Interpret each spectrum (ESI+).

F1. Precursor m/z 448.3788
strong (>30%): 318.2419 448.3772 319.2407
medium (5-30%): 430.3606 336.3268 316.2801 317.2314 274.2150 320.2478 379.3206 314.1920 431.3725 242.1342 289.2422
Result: Tentative composition C28H50NO3+. Confidence 0.59. Retention time: 9.4 min.
Peaks: 448.3772: C28H50NO3+ (precursor) | 379.3206: C24H43O3+ (C4H7N lost) | 336.3268: C22H42NO+ | 318.2419: C20H32NO2+ | 274.2150: C18H28NO+

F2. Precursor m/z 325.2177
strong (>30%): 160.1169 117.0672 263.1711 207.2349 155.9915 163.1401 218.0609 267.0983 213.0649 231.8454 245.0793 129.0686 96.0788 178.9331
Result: Tentative composition C20H30NaO2+. This ion alone may not settle the call. Retention time: 7.4 min.

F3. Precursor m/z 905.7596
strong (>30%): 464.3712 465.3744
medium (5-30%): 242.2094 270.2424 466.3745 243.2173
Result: C52H102N2NaO8+; most likely C26H51NO4 as [2M+Na]+. No structure assigned. Class: Fatty Acyls. This ion alone may not settle the call. Confidence 0.87. Retention time: 9.5 min.
Peaks: 466.3745: C24H52NO7+ | 270.2424: C16H32NO2+ | 242.2094: C14H28NO2+

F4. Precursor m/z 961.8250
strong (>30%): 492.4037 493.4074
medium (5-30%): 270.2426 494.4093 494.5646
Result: Tentative composition C56H110N2NaO8+. This ion alone may not settle the call. Confidence 0.62. Retention time: 10.5 min.
Peaks: 494.5646: C34H72N+ | 270.2426: C16H32NO2+

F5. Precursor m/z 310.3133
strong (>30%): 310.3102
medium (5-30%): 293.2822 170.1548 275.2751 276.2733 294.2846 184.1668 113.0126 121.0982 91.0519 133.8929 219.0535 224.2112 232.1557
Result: Tentative composition C20H40NO+. A better scan would help confirm this. Retention time: 9.0 min.

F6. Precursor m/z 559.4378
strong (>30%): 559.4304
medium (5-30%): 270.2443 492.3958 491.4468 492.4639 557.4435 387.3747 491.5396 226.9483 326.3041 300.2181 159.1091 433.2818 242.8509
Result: Tentative composition C33H60NaO5+. This ion alone may not settle the call. Retention time: 10.7 min.

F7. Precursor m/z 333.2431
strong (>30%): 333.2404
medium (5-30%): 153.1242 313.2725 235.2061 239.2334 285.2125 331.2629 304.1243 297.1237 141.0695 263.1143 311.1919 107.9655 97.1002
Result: Tentative composition C21H33O3+. This ion alone may not settle the call. Retention time: 7.9 min.

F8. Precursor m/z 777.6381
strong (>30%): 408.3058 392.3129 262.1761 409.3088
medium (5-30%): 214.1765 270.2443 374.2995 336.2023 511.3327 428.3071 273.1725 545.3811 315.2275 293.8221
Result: Tentative composition C51H85O5+. Retention time: 7.5 min.

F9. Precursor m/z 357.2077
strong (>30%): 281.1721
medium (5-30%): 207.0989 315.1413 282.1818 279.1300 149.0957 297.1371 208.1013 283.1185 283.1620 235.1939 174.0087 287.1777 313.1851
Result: Tentative composition C20H30NaO4+. A better scan would help confirm this. Confidence 0.57. Retention time: 3.7 min.
Peaks: 207.0989: C10H16NaO3+ | 149.0957: C10H13O+

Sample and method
Sample origin: Cyanobacteria
MS platform: maXis
Preparation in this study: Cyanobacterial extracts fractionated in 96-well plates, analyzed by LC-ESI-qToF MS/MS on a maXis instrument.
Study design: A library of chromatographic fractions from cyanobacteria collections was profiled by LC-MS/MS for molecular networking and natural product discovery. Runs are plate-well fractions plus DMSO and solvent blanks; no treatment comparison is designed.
Sample metadata: method: LC-ESI-qToF MS/MS, maXis
Title: Cyanobacteria
Accession: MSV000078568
